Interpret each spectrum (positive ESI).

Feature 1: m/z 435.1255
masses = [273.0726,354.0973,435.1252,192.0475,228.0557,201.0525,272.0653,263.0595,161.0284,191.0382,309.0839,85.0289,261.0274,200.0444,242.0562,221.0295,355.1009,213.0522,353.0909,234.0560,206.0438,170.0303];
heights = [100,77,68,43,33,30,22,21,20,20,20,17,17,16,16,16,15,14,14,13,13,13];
Neutral losses: C6H10O5 to 273.0726. Low-mass fragments fit 85.0289 C4H5O2+. RT 0.3 min.

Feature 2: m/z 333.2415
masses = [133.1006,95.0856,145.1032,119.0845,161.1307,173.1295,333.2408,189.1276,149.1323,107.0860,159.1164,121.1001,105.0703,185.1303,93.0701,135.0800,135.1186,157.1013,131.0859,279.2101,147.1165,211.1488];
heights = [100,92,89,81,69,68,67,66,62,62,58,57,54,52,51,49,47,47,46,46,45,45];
The ion is C21H33O3+. This scan alone may not settle the call. RT 4.8 min.
Peak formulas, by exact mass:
  333.2408 C21H33O3+ (precursor)
  279.2101 C21H27+ (3 H2O lost)
  189.1276 C13H17O+
  159.1164 C12H15+
  157.1013 C12H13+
  149.1323 C11H17+
  147.1165 C11H15+
  135.0800 C9H11O+
  133.1006 C10H13+
  131.0859 C10H11+
  121.1001 C9H13+
  119.0845 C9H11+
  107.0860 C8H11+
  105.0703 C8H9+
  95.0856 C7H11+
  93.0701 C7H9+
Structure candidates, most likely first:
  Tetrahydrocorticosterone, CC12CC(O)C3C(CCC4CC(O)CCC43C)C1CCC2C(=O)CO as [M+H-H2O]+ (30%)
  Alfaxalone, CC(=O)C1CCC2C3CCC4CC(O)CCC4(C)C3C(=O)CC12C as [M+H]+ (11%)
  Tetrahydrodeoxycortisol, CC12CCC(O)CC1CCC1C2CCC2(C)C1CCC2(O)C(=O)CO as [M+H-H2O]+ (10%)
  5beta-dihydrodeoxycorticosterone, CC12CCC(=O)CC1CCC1C2CCC2(C)C(C(=O)CO)CCC12 as [M+H]+ (8%)
  3alpha,11beta,17alpha-Trihydroxy-5beta-pregnan-20-one, CC(=O)C1(O)CCC2C3CCC4CC(O)CCC4(C)C3C(O)CC21C as [M+H-H2O]+ (5%)
  none of these (36%)

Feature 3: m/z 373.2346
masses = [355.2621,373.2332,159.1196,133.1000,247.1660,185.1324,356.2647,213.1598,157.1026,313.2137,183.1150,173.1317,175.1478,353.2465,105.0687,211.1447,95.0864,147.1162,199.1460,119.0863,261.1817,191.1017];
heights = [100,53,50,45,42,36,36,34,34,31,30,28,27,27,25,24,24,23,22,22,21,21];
Neutral losses: C2H4O2 to 313.2137. Low-mass fragments fit 147.1162 C11H15+, 119.0863 C9H11+, 95.0864 C7H11+. RT 4.8 min.

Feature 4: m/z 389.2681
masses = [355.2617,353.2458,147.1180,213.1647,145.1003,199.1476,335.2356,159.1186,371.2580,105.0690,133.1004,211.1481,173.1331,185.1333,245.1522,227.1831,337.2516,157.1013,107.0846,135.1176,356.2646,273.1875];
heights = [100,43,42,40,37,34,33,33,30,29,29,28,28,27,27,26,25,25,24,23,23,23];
The ion is C24H37O4+. Class: Steroids and steroid derivatives. RT 4.9 min.
Peak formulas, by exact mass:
  371.2580 C24H35O3+ (H2O lost)
  353.2458 C24H33O2+ (2 H2O lost)
  335.2356 C24H31O+ (3 H2O lost)
  245.1522 C16H21O2+
  213.1647 C16H21+
  211.1481 C16H19+
  199.1476 C15H19+
  185.1333 C14H17+
  173.1331 C13H17+
  157.1013 C12H13+
  145.1003 C11H13+
  135.1176 C10H15+
  133.1004 C10H13+
  107.0846 C8H11+
  105.0690 C8H9+
Structure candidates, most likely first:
  3,12-Diketocholanic acid, CC(CCC(=O)O)C1CCC2C3CCC4CC(=O)CCC4(C)C3CC(=O)C12C as [M+H]+ (6%)
  3-alpha-7-beta-12-keto, CC(CCC(=O)O)C1CCC2C3C(O)CC4CC(O)CCC4(C)C3CC(=O)C12C as [M+H-H2O]+ (5%)
  none of these (89%)

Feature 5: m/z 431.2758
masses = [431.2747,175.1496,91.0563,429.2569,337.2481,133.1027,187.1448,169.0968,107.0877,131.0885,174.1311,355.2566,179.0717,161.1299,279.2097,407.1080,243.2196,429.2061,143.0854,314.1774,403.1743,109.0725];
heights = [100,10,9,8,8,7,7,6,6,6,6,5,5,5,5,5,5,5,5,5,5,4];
Ion formula probably C24H40NaO5+. RT 5.2 min.

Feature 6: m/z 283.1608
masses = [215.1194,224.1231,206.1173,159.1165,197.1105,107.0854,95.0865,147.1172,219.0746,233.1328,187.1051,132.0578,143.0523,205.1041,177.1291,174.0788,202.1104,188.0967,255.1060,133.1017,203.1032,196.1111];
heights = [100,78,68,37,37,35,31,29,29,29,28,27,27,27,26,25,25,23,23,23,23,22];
Unknown. RT 5.3 min.

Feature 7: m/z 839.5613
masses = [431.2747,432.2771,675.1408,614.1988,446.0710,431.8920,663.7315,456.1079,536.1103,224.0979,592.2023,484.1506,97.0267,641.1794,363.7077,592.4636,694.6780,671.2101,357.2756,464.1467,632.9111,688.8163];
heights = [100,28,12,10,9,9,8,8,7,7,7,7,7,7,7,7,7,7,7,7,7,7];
Ion formula probably C48H80NaO10+. RT 5.3 min.
Peak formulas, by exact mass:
  97.0267 C3H6NaO2+

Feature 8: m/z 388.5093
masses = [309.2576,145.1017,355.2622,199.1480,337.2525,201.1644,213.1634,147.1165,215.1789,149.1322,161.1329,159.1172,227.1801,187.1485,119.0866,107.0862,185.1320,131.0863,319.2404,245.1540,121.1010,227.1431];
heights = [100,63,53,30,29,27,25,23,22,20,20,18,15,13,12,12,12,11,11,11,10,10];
Low-mass fragments fit 161.1329 C12H17+, 159.1172 C12H15+, 149.1322 C11H17+, 147.1165 C11H15+, 145.1017 C11H13+, 131.0863 C10H11+, 121.1010 C9H13+, 107.0862 C8H11+. RT 5.9 min.

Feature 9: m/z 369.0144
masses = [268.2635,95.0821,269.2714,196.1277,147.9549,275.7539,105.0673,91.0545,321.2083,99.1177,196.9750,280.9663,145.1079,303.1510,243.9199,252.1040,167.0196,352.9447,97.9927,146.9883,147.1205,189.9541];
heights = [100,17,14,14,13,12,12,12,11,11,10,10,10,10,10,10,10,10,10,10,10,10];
Low-mass fragments fit 99.1177 C7H15+, 91.0545 C7H7+. RT 6.0 min.

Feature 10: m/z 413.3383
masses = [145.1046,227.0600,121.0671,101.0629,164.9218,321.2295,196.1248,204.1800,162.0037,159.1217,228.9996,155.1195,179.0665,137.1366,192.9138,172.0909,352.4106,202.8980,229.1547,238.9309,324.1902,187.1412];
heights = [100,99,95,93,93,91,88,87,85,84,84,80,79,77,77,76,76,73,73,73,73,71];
Ion formula probably C28H45O2+. This scan alone may not settle the call. RT 8.3 min.

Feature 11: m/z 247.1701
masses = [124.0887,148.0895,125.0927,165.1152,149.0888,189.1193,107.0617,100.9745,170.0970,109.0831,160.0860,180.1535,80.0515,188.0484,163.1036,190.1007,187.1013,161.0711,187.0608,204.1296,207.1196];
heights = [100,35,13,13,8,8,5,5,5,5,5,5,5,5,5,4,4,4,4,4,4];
Ion formula probably C16H23O2+. RT 9.4 min.

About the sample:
The study covers: Homo sapiens, Rattus norvegicus
Instrument: maXis
Preparation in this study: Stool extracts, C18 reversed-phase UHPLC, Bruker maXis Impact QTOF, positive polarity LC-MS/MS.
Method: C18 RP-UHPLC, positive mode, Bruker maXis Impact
Material: stool
Dataset: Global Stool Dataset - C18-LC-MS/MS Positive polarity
Tags: Stool
